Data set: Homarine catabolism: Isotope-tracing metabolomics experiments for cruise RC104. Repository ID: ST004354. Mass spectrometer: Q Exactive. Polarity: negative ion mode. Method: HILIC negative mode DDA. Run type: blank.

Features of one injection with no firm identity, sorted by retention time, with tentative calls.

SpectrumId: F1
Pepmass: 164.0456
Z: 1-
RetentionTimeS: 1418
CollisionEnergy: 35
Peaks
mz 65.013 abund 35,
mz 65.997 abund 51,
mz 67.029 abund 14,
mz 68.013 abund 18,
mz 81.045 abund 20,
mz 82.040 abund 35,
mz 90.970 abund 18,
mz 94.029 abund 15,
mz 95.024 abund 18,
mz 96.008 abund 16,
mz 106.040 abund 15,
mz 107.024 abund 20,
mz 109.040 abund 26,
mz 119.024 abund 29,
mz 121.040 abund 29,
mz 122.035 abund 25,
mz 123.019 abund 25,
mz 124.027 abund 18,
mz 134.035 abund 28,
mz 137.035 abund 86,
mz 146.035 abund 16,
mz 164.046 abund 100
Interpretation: Neutral losses: HCN to 137.035, CH2O to 134.035, HNCO to 121.040, CH3NO to 119.024. No formula scored well. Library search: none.

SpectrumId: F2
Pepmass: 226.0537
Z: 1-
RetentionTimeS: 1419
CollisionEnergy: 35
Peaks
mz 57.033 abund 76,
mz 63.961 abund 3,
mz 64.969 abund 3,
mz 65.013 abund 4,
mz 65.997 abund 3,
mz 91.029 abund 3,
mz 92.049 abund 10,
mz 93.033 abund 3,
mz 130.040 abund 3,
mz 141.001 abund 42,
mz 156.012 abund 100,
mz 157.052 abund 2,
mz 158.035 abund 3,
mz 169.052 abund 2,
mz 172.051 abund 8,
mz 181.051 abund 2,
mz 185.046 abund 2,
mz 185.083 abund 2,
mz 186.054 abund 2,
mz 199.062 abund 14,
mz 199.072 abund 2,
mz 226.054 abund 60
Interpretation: Best ion formula, uncertain: C10H12NO3S-. This spectrum alone may not be enough to confirm it.

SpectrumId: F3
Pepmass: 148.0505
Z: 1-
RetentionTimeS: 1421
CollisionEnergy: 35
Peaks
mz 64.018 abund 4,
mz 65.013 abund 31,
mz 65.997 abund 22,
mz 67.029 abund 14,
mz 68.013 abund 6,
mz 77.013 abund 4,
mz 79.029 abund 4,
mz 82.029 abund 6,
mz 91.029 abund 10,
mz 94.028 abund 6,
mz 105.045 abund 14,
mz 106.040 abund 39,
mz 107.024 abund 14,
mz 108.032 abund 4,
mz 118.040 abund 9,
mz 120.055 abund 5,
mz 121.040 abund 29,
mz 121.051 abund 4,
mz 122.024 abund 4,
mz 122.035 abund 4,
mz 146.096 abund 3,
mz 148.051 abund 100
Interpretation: Neutral losses: HCN to 121.040, CH2O to 118.040, C2H2O to 106.040, HNCO to 105.045. No formula scored well. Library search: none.

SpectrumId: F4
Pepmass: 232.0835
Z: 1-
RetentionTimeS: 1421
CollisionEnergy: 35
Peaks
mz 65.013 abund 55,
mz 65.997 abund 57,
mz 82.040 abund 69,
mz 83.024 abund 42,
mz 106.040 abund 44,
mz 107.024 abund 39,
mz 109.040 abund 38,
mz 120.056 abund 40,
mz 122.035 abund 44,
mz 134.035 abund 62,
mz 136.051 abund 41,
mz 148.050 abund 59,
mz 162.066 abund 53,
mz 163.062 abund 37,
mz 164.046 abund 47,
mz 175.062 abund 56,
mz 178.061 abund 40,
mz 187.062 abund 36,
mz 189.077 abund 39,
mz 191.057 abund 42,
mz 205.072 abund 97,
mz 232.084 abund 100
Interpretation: Best ion formula, uncertain: C10H10N5O2-. A better scan would help confirm this.

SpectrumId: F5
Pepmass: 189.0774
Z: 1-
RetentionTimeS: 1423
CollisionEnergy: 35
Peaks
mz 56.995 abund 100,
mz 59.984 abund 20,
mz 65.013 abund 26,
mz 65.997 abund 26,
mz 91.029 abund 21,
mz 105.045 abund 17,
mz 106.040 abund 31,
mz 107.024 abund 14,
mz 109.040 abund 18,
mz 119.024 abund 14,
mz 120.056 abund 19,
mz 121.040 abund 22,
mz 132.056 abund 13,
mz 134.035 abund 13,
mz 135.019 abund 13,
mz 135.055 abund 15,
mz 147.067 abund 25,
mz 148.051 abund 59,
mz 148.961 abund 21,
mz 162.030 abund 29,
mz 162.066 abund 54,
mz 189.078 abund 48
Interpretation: Best ion formula, uncertain: C8H13O5-. Some main peaks are unassigned, so the spectrum may be mixed. The spectrum may be mixed.

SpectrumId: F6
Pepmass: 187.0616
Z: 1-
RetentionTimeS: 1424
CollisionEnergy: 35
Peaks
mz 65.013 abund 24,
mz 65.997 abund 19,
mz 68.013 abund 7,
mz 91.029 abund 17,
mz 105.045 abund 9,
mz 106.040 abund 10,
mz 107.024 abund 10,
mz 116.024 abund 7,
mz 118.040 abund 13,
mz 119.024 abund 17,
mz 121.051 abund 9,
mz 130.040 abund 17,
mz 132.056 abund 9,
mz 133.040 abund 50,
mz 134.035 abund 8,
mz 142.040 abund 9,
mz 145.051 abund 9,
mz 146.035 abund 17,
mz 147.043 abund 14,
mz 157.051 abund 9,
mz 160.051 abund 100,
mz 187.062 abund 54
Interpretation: Neutral losses: HCN to 160.051. By mass alone: 157.051 C7H9O4-, 145.051 C6H9O4-, 121.051 C4H9O4-. No formula scored well. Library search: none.

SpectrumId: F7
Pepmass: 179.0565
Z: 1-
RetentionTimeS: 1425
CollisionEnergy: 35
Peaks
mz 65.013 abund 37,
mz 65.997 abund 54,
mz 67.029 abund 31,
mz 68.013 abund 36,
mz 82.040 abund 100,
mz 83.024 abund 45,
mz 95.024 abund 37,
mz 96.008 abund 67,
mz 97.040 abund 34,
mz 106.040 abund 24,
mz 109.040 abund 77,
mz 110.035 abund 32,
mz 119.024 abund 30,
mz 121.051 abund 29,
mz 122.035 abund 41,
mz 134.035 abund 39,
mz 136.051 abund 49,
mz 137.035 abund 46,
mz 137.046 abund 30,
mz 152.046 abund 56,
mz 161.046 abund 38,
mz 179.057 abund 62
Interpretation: Neutral losses: H2O to 161.046, HCN to 152.046, HNCO to 136.051, CH3NO to 134.035. By mass alone: 161.046 C6H9O5-, 121.051 C4H9O4-. Often a marker: 161.046 (hexose fragment); isomers are possible. No formula scored well. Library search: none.

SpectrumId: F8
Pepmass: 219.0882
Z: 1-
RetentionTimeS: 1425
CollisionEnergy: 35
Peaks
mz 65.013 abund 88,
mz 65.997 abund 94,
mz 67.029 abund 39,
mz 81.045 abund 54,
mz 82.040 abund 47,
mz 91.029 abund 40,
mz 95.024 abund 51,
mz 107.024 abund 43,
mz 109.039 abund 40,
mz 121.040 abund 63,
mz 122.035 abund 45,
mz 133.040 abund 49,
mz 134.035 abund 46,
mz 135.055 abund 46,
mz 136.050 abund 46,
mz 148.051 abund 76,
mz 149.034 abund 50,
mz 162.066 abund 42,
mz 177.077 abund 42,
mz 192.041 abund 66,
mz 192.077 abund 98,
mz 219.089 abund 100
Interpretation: Neutral losses: C2H2O to 177.077. No formula scored well. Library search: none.

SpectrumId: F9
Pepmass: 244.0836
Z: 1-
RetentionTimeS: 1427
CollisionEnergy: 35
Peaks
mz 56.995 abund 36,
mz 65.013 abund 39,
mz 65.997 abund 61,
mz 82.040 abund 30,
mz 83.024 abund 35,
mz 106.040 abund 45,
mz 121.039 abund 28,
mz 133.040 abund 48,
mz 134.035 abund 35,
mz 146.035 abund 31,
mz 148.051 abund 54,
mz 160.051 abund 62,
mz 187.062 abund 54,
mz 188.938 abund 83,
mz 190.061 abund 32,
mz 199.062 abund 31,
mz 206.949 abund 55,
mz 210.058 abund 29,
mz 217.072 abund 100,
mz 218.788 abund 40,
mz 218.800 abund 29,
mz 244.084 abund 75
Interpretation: Best ion formula, uncertain: C11H10N5O2-. A better scan would help confirm this.

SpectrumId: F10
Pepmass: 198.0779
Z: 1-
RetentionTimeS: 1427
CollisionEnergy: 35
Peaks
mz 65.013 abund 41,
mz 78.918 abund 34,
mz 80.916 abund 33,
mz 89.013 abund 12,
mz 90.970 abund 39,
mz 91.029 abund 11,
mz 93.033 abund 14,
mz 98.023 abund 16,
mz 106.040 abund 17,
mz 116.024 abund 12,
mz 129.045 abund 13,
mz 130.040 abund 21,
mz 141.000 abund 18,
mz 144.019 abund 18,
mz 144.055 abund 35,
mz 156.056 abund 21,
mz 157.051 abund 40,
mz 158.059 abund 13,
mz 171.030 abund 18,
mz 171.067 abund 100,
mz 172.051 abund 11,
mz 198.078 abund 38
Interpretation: Best ion formula, uncertain: C10H8N5-. Another ion of the same compound would help confirm this.

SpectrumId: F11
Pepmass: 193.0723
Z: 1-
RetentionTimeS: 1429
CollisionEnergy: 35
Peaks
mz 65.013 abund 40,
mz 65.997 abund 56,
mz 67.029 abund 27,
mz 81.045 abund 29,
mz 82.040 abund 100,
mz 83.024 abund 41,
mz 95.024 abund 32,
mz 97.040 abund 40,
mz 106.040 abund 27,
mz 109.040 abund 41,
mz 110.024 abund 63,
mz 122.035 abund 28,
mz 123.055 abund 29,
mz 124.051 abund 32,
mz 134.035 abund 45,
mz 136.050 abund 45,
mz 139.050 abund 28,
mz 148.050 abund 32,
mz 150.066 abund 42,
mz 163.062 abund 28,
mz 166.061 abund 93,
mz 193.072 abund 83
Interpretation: Best ion formula, uncertain: C7H13O6-. Another ion of the same compound would help confirm this. Some main peaks are unassigned, so the spectrum may be mixed.

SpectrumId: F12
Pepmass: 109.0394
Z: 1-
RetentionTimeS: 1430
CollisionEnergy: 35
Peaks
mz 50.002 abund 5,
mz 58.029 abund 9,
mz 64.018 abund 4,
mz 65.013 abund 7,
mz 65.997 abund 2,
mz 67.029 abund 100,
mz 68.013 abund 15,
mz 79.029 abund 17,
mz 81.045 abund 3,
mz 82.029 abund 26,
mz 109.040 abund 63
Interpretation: Neutral losses: HCN to 82.029, CH2O to 79.029, C2H2O to 67.029. No formula scored well. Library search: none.

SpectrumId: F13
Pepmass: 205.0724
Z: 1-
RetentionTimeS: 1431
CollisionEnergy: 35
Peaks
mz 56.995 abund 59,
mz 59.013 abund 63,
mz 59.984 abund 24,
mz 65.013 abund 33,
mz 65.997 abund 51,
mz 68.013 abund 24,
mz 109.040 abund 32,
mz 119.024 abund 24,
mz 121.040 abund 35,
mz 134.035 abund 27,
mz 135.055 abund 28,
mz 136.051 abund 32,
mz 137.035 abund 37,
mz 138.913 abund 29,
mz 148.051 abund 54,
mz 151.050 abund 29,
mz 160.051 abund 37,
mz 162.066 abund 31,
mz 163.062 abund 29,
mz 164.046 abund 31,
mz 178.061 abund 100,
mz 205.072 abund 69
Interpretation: Best ion formula, uncertain: C9H9N4O2-. May be an in-source fragment.

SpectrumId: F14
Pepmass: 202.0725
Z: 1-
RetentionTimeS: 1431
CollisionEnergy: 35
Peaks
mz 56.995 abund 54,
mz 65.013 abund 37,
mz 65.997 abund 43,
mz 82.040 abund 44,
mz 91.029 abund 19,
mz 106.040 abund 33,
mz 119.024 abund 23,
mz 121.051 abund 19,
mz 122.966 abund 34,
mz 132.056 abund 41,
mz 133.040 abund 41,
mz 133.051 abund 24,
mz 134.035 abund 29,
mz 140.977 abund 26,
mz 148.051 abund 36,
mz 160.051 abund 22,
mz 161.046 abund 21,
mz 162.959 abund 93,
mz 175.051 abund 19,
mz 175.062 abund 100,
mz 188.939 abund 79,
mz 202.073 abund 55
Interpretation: Neutral losses: HCN to 175.062. By mass alone: 161.046 C6H9O5-, 133.051 C5H9O4-, 121.051 C4H9O4-. Often a marker: 161.046 (hexose fragment); isomers are possible. No formula scored well. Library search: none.

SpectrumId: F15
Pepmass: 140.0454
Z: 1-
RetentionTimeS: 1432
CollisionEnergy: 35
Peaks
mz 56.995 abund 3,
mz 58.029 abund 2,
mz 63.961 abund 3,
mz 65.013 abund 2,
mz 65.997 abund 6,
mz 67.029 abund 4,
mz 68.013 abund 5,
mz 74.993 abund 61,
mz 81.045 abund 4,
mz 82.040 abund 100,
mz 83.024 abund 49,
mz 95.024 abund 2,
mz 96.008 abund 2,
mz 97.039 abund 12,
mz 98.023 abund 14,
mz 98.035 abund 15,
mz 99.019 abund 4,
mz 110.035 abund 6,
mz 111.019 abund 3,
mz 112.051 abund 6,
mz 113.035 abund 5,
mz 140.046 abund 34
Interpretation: Neutral losses: C2H2O to 98.035, HNCO to 97.039. No formula scored well. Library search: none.

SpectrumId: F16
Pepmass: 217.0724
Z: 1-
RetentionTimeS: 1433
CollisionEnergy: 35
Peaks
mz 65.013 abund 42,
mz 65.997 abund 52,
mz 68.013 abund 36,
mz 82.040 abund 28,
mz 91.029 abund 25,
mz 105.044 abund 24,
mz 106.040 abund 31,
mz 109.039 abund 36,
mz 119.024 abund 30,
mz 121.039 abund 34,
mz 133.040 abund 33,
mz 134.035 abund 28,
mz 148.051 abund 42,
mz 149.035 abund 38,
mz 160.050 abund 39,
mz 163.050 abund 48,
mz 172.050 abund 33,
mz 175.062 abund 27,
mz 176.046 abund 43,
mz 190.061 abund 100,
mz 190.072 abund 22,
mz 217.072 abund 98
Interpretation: Best ion formula, uncertain: C10H9N4O2-. May be an in-source fragment.

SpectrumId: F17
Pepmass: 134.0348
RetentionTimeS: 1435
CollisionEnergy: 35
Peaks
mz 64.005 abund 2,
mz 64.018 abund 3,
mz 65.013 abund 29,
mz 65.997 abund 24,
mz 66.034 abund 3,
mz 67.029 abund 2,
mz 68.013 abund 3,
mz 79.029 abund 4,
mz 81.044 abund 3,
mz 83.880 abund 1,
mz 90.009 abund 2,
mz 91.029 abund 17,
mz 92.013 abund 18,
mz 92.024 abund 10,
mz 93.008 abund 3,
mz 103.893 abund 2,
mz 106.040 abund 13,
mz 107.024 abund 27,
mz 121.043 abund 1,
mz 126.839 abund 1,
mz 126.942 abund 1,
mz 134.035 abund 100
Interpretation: Neutral losses: HCN to 107.024, CO to 106.040, C2H2O to 92.024, HNCO to 91.029. No formula scored well. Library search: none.

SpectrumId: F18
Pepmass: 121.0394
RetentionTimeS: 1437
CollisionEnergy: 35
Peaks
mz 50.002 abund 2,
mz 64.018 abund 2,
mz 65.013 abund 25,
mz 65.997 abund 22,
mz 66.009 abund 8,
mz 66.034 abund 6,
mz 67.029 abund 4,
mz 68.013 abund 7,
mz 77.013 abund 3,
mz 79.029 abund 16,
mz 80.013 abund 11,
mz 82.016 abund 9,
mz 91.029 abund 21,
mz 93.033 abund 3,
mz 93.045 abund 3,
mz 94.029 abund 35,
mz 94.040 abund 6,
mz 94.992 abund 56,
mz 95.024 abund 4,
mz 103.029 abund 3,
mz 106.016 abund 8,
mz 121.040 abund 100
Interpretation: Neutral losses: HCN to 94.029, CH2O to 91.029, C2H2O to 79.029. No formula scored well. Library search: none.

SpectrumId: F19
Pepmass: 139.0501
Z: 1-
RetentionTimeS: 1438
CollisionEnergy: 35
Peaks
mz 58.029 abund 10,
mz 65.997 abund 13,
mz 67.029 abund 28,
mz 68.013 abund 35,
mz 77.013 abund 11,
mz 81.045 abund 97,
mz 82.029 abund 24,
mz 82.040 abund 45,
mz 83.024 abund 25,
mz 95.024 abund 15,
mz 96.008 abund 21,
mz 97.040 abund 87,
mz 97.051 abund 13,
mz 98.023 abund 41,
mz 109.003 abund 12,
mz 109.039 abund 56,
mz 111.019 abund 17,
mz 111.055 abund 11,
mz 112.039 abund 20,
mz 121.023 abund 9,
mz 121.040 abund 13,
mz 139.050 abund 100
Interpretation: Neutral losses: HCN to 112.039, C2H4 to 111.019, CH2O to 109.039, C2H2O to 97.040. No formula scored well. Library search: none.

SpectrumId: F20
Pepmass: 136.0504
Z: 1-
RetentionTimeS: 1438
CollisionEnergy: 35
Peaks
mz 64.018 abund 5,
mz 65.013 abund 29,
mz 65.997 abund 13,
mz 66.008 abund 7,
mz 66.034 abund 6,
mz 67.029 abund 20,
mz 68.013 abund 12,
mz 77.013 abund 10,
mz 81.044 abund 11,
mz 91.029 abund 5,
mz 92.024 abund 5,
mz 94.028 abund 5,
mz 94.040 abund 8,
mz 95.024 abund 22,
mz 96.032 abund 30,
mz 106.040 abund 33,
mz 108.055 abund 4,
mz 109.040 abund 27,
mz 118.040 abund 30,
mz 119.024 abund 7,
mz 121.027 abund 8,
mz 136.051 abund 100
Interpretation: Neutral losses: H2O to 118.040, HCN to 109.040, CH2O to 106.040, C2H2O to 94.040. No formula scored well. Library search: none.

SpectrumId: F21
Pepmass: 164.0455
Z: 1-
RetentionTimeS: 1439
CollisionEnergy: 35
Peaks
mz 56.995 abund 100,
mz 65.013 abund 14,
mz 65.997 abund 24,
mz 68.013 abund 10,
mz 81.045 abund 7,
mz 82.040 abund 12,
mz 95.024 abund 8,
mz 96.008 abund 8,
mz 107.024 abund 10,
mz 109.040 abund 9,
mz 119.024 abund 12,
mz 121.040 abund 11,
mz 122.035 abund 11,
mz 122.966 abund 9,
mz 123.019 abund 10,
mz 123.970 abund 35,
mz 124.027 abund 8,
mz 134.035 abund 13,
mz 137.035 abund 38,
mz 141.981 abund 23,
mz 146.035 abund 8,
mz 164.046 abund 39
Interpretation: Neutral losses: HCN to 137.035, CH2O to 134.035, C2H2O to 122.035, CH3NO to 119.024. No formula scored well. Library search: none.

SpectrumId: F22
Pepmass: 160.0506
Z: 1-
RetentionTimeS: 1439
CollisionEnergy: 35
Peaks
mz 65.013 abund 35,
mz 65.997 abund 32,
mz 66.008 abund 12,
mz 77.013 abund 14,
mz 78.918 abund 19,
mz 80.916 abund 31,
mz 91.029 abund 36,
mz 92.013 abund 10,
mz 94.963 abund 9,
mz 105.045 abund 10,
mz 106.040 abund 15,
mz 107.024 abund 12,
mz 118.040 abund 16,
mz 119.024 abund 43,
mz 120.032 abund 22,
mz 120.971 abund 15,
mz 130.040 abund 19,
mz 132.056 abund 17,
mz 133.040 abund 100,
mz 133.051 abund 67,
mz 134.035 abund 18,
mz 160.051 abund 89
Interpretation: Neutral losses: HCN to 133.040, CO to 132.056, CH2O to 130.040, C2H2O to 118.040. No formula scored well. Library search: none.
